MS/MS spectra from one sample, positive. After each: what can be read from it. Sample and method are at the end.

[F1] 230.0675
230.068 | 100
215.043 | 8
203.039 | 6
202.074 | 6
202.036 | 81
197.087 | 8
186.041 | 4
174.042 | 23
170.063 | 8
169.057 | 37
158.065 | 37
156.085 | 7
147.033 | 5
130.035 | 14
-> Precursor loses C2H4 to 202.036. Ranked ion formulas (unconfirmed): C10H16NOS2+ 0.28. RT 339 s.

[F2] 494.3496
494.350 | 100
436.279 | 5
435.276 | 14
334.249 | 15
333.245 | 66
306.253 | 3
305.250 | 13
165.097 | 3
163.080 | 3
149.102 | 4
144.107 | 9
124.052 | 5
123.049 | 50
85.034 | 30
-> Best ion formula, uncertain: C28H48NO6+. A better scan would help confirm this. RT 343 s.

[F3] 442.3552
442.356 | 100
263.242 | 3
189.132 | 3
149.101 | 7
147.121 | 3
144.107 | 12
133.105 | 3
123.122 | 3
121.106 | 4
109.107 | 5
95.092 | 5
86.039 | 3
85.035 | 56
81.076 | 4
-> Best ion formula, uncertain: C25H48NO5+. RT 344 s.

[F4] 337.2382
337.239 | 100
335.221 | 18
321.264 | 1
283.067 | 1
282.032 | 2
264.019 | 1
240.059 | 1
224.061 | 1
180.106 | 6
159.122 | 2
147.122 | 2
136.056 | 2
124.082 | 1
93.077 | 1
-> Best ion formula, uncertain: C20H33O4+. A better scan would help confirm this. RT 346 s.

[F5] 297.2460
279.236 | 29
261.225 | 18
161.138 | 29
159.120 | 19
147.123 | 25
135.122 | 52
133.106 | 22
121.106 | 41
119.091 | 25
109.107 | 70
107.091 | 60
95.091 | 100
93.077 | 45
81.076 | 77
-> Best ion formula, uncertain: C18H33O3+. Much of the strong signal is not assigned to this ion. RT 346 s.

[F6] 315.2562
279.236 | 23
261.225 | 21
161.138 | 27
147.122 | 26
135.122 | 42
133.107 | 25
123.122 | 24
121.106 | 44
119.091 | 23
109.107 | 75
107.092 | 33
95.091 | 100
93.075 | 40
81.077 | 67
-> Likely formula C18H34O4 ([M+H]+, ion C18H35O4+). Much of the strong signal is not assigned to this ion. RT 347 s.

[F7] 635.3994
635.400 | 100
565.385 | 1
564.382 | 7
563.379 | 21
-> Likely formula C30H60O12 ([M+Na]+, ion C30H60NaO12+). Another ion of the same compound would help confirm this. Confidence 0.78. RT 348 s.

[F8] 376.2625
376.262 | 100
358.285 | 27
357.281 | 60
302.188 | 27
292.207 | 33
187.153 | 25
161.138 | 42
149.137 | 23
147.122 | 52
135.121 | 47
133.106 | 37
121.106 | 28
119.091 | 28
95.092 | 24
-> Best ion formula, uncertain: C21H34N3O3+. A better scan would help confirm this. Much of the strong signal is not assigned to this ion. RT 349 s.

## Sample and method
Species: Mus musculus
Acquired on: impact
Preparation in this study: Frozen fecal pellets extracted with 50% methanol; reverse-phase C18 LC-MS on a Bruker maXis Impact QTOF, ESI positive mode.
Sample: method: LC-MS C18 positive ESI, maXis Impact; extract: 50% methanol; health: healthy; material: feces; latitude and longitude as deposited: 32.84 N, 117.26 W; infection phase: post; time: day 35 post-infection; treatment: uninfected control
Keywords: Chagas, fecal, Trypanosoma cruzi
Accession: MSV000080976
